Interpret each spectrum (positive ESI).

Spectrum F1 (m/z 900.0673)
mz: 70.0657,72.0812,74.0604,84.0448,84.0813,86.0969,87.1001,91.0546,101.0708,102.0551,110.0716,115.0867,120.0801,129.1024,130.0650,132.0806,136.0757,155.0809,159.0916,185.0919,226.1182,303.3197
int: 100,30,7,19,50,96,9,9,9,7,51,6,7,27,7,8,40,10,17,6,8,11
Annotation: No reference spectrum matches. Formula: undetermined. Low-mass fragments fit 115.0867 C5H11N2O+, 110.0716 C5H8N3+, 102.0551 C4H8NO2+, 101.0708 C4H9N2O+, 91.0546 C7H7+, 86.0969 C5H12N+, 84.0813 C5H10N+, 84.0448 C4H6NO+, 74.0604 C3H8NO+, 72.0812 C4H10N+, 70.0657 C4H8N+. Retention 10.9 min.

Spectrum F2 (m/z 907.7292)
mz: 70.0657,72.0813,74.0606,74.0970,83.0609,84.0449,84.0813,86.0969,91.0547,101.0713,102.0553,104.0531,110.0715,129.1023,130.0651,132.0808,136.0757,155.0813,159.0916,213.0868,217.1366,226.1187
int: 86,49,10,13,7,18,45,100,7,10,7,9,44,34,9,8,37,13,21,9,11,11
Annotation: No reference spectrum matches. Formula: undetermined. Low-mass fragments fit 110.0715 C5H8N3+, 102.0553 C4H8NO2+, 101.0713 C4H9N2O+, 91.0547 C7H7+, 86.0969 C5H12N+, 84.0813 C5H10N+, 84.0449 C4H6NO+, 83.0609 C4H7N2+, 74.0970 C4H12N+, 74.0606 C3H8NO+, 72.0813 C4H10N+, 70.0657 C4H8N+. Retention 10.9 min.

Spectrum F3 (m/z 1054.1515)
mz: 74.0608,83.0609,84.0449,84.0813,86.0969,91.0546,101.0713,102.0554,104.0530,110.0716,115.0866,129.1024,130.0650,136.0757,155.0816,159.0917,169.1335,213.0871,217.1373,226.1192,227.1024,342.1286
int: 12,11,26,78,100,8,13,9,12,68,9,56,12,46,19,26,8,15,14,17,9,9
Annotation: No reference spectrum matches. Formula: undetermined. Low-mass fragments fit 115.0866 C5H11N2O+, 110.0716 C5H8N3+, 102.0554 C4H8NO2+, 101.0713 C4H9N2O+, 91.0546 C7H7+, 86.0969 C5H12N+, 84.0813 C5H10N+, 84.0449 C4H6NO+, 83.0609 C4H7N2+, 74.0608 C3H8NO+. Retention 11.0 min.

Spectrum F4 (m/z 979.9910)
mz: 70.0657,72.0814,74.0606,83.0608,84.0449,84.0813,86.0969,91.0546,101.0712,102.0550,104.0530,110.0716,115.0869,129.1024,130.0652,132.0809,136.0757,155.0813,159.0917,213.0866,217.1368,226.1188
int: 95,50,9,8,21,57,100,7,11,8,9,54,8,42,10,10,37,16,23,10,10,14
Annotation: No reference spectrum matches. Formula: undetermined. Low-mass fragments fit 115.0869 C5H11N2O+, 110.0716 C5H8N3+, 102.0550 C4H8NO2+, 101.0712 C4H9N2O+, 91.0546 C7H7+, 86.0969 C5H12N+, 84.0813 C5H10N+, 84.0449 C4H6NO+, 83.0608 C4H7N2+, 74.0606 C3H8NO+, 72.0814 C4H10N+, 70.0657 C4H8N+. Retention 11.0 min.

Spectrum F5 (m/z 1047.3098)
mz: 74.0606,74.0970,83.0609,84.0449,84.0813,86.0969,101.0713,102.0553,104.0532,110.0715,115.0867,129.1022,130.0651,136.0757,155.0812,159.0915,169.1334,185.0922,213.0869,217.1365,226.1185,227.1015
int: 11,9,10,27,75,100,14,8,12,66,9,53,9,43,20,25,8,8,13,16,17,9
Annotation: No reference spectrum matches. Formula: undetermined. Low-mass fragments fit 115.0867 C5H11N2O+, 110.0715 C5H8N3+, 102.0553 C4H8NO2+, 101.0713 C4H9N2O+, 86.0969 C5H12N+, 84.0813 C5H10N+, 84.0449 C4H6NO+, 83.0609 C4H7N2+, 74.0970 C4H12N+, 74.0606 C3H8NO+. Retention 11.0 min.

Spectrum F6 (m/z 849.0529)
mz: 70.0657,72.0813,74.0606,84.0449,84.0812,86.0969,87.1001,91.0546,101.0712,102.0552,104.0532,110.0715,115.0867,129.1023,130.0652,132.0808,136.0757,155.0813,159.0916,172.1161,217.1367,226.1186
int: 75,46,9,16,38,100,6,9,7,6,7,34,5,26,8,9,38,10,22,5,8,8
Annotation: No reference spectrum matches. Formula: undetermined. Low-mass fragments fit 115.0867 C5H11N2O+, 110.0715 C5H8N3+, 102.0552 C4H8NO2+, 101.0712 C4H9N2O+, 91.0546 C7H7+, 86.0969 C5H12N+, 84.0812 C5H10N+, 84.0449 C4H6NO+, 74.0606 C3H8NO+, 72.0813 C4H10N+, 70.0657 C4H8N+. Retention 11.1 min.

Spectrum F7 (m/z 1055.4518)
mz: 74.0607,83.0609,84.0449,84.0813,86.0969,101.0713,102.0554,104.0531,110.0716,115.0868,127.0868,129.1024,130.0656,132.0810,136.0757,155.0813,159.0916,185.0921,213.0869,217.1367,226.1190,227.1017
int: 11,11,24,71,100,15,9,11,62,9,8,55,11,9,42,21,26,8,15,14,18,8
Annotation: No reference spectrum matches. Formula: undetermined. Low-mass fragments fit 127.0868 C6H11N2O+, 115.0868 C5H11N2O+, 110.0716 C5H8N3+, 102.0554 C4H8NO2+, 101.0713 C4H9N2O+, 86.0969 C5H12N+, 84.0813 C5H10N+, 84.0449 C4H6NO+, 83.0609 C4H7N2+, 74.0607 C3H8NO+. Retention 11.1 min.

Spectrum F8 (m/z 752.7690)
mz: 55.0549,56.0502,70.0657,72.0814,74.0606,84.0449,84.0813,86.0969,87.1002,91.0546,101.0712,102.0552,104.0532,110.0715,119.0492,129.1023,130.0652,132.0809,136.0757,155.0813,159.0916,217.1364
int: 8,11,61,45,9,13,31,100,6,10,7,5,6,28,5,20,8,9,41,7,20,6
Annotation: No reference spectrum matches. Formula: undetermined. Low-mass fragments fit 110.0715 C5H8N3+, 102.0552 C4H8NO2+, 101.0712 C4H9N2O+, 91.0546 C7H7+, 86.0969 C5H12N+, 84.0813 C5H10N+, 84.0449 C4H6NO+, 74.0606 C3H8NO+, 72.0814 C4H10N+, 70.0657 C4H8N+, 56.0502 C3H6N+, 55.0549 C4H7+. Retention 11.2 min.

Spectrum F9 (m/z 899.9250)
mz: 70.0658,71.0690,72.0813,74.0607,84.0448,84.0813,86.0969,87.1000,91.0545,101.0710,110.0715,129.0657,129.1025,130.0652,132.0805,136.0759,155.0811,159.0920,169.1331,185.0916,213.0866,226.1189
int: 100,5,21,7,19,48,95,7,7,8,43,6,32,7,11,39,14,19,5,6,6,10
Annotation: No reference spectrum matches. Formula: undetermined. Low-mass fragments fit 129.0657 C5H9N2O2+, 110.0715 C5H8N3+, 101.0710 C4H9N2O+, 91.0545 C7H7+, 86.0969 C5H12N+, 84.0813 C5H10N+, 84.0448 C4H6NO+, 74.0607 C3H8NO+, 72.0813 C4H10N+, 70.0658 C4H8N+. Retention 11.2 min.

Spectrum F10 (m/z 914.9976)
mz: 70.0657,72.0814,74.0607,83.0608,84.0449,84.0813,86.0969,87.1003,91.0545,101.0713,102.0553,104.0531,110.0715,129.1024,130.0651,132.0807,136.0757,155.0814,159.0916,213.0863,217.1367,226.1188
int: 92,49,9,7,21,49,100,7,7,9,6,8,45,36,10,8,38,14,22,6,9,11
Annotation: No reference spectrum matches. Formula: undetermined. Low-mass fragments fit 110.0715 C5H8N3+, 102.0553 C4H8NO2+, 101.0713 C4H9N2O+, 91.0545 C7H7+, 86.0969 C5H12N+, 84.0813 C5H10N+, 84.0449 C4H6NO+, 83.0608 C4H7N2+, 74.0607 C3H8NO+, 72.0814 C4H10N+, 70.0657 C4H8N+. Retention 11.2 min.

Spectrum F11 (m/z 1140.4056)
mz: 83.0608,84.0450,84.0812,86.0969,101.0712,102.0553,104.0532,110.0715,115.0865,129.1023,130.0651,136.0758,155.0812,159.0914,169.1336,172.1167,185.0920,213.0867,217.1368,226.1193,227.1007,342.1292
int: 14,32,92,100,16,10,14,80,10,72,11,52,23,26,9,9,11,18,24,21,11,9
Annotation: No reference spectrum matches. Formula: undetermined. Low-mass fragments fit 169.1336 C9H17N2O+, 115.0865 C5H11N2O+, 110.0715 C5H8N3+, 102.0553 C4H8NO2+, 101.0712 C4H9N2O+, 86.0969 C5H12N+, 84.0812 C5H10N+, 84.0450 C4H6NO+, 83.0608 C4H7N2+. Retention 11.2 min.

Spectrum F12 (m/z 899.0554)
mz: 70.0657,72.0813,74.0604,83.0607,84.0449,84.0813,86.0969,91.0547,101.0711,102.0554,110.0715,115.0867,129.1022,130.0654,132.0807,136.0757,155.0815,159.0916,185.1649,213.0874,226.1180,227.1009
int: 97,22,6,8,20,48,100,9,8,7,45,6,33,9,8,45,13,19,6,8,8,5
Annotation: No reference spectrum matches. Formula: undetermined. Low-mass fragments fit 115.0867 C5H11N2O+, 110.0715 C5H8N3+, 102.0554 C4H8NO2+, 101.0711 C4H9N2O+, 91.0547 C7H7+, 86.0969 C5H12N+, 84.0813 C5H10N+, 84.0449 C4H6NO+, 83.0607 C4H7N2+, 74.0604 C3H8NO+, 72.0813 C4H10N+, 70.0657 C4H8N+. Retention 11.3 min.

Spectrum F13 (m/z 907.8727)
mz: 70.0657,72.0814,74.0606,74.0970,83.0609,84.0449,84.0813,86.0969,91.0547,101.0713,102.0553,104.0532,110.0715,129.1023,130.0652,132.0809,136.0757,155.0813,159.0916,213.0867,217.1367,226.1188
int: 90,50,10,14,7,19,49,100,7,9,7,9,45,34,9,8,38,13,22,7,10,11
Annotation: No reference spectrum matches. Formula: undetermined. Low-mass fragments fit 110.0715 C5H8N3+, 102.0553 C4H8NO2+, 101.0713 C4H9N2O+, 91.0547 C7H7+, 86.0969 C5H12N+, 84.0813 C5H10N+, 84.0449 C4H6NO+, 83.0609 C4H7N2+, 74.0970 C4H12N+, 74.0606 C3H8NO+, 72.0814 C4H10N+, 70.0657 C4H8N+. Retention 11.3 min.

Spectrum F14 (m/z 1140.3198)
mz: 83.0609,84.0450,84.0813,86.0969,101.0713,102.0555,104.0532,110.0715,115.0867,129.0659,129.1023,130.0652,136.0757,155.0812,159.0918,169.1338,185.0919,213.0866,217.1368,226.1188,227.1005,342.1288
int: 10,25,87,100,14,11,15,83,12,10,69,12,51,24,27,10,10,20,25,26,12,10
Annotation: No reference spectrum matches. Formula: undetermined. Low-mass fragments fit 169.1338 C9H17N2O+, 129.0659 C5H9N2O2+, 115.0867 C5H11N2O+, 110.0715 C5H8N3+, 102.0555 C4H8NO2+, 101.0713 C4H9N2O+, 86.0969 C5H12N+, 84.0813 C5H10N+, 84.0450 C4H6NO+, 83.0609 C4H7N2+. Retention 11.3 min.

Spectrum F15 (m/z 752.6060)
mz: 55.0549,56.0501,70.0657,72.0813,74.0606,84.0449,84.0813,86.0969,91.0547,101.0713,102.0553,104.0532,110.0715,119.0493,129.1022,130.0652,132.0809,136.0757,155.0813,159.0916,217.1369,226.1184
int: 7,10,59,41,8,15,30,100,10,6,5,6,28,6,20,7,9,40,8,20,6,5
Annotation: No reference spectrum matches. Formula: undetermined. Low-mass fragments fit 110.0715 C5H8N3+, 102.0553 C4H8NO2+, 101.0713 C4H9N2O+, 91.0547 C7H7+, 86.0969 C5H12N+, 84.0813 C5H10N+, 84.0449 C4H6NO+, 74.0606 C3H8NO+, 72.0813 C4H10N+, 70.0657 C4H8N+, 56.0501 C3H6N+, 55.0549 C4H7+. Retention 11.3 min.

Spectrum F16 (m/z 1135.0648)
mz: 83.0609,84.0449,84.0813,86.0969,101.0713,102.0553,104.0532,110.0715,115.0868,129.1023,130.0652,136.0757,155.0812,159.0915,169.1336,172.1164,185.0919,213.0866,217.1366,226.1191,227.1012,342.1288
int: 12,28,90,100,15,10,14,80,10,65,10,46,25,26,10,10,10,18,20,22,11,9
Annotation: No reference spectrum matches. Formula: undetermined. Low-mass fragments fit 169.1336 C9H17N2O+, 115.0868 C5H11N2O+, 110.0715 C5H8N3+, 102.0553 C4H8NO2+, 101.0713 C4H9N2O+, 86.0969 C5H12N+, 84.0813 C5H10N+, 84.0449 C4H6NO+, 83.0609 C4H7N2+. Retention 11.3 min.

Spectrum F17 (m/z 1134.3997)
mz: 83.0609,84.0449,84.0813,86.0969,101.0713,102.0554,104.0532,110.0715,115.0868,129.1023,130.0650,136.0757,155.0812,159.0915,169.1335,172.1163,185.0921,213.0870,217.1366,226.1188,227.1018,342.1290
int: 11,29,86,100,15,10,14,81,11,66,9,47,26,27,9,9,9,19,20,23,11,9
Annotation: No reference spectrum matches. Formula: undetermined. Low-mass fragments fit 115.0868 C5H11N2O+, 110.0715 C5H8N3+, 102.0554 C4H8NO2+, 101.0713 C4H9N2O+, 86.0969 C5H12N+, 84.0813 C5H10N+, 84.0449 C4H6NO+, 83.0609 C4H7N2+. Retention 11.3 min.

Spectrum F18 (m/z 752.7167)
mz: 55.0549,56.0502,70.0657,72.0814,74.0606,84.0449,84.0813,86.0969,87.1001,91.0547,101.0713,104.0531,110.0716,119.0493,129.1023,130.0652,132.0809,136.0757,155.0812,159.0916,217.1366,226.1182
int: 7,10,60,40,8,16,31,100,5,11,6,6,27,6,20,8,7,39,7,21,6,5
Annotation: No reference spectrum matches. Formula: undetermined. Low-mass fragments fit 110.0716 C5H8N3+, 101.0713 C4H9N2O+, 91.0547 C7H7+, 86.0969 C5H12N+, 84.0813 C5H10N+, 84.0449 C4H6NO+, 74.0606 C3H8NO+, 72.0814 C4H10N+, 70.0657 C4H8N+, 56.0502 C3H6N+, 55.0549 C4H7+. Retention 11.4 min.

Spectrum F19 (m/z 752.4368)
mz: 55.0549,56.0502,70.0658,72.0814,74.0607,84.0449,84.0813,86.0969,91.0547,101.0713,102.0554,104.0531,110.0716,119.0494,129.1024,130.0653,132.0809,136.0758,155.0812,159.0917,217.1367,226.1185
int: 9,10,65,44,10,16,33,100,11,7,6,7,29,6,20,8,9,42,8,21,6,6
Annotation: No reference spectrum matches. Formula: undetermined. Low-mass fragments fit 110.0716 C5H8N3+, 102.0554 C4H8NO2+, 101.0713 C4H9N2O+, 91.0547 C7H7+, 86.0969 C5H12N+, 84.0813 C5H10N+, 84.0449 C4H6NO+, 74.0607 C3H8NO+, 72.0814 C4H10N+, 70.0658 C4H8N+, 56.0502 C3H6N+, 55.0549 C4H7+. Retention 11.4 min.

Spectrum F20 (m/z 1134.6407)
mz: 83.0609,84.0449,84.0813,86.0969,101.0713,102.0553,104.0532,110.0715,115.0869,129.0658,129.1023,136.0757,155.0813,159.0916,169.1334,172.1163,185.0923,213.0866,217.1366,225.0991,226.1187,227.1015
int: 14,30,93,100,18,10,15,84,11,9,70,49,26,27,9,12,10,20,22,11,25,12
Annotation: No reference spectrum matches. Formula: undetermined. Low-mass fragments fit 129.0658 C5H9N2O2+, 115.0869 C5H11N2O+, 110.0715 C5H8N3+, 102.0553 C4H8NO2+, 101.0713 C4H9N2O+, 86.0969 C5H12N+, 84.0813 C5H10N+, 84.0449 C4H6NO+, 83.0609 C4H7N2+. Retention 11.4 min.

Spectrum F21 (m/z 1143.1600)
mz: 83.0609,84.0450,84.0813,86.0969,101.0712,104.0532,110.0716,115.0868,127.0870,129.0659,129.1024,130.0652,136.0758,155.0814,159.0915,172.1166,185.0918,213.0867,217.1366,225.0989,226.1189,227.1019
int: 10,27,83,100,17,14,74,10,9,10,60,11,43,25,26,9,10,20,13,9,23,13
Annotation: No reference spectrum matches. Formula: undetermined. Low-mass fragments fit 129.0659 C5H9N2O2+, 127.0870 C6H11N2O+, 115.0868 C5H11N2O+, 110.0716 C5H8N3+, 101.0712 C4H9N2O+, 86.0969 C5H12N+, 84.0813 C5H10N+, 84.0450 C4H6NO+, 83.0609 C4H7N2+. Retention 11.4 min.

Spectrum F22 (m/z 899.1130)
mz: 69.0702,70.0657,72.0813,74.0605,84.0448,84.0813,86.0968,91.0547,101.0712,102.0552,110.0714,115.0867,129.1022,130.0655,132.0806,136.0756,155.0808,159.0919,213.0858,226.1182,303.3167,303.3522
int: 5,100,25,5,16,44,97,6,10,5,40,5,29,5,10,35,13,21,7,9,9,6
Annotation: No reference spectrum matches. Formula: undetermined. Low-mass fragments fit 110.0714 C5H8N3+, 102.0552 C4H8NO2+, 101.0712 C4H9N2O+, 91.0547 C7H7+, 86.0968 C5H12N+, 84.0813 C5H10N+, 84.0448 C4H6NO+, 74.0605 C3H8NO+, 72.0813 C4H10N+, 70.0657 C4H8N+, 69.0702 C5H9+. Retention 11.5 min.

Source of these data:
Acquired on: Q Exactive HF
Study design: Native and non-targeted metabolomics of cell extracts from Synechococcus elongatus PCC 7942 and Escherichia coli, wild type versus a deletion of the cutA gene, extracted with 20% or 80% methanol. Media (BG11, LB) are included as controls.
Sample: run type: blank
Study: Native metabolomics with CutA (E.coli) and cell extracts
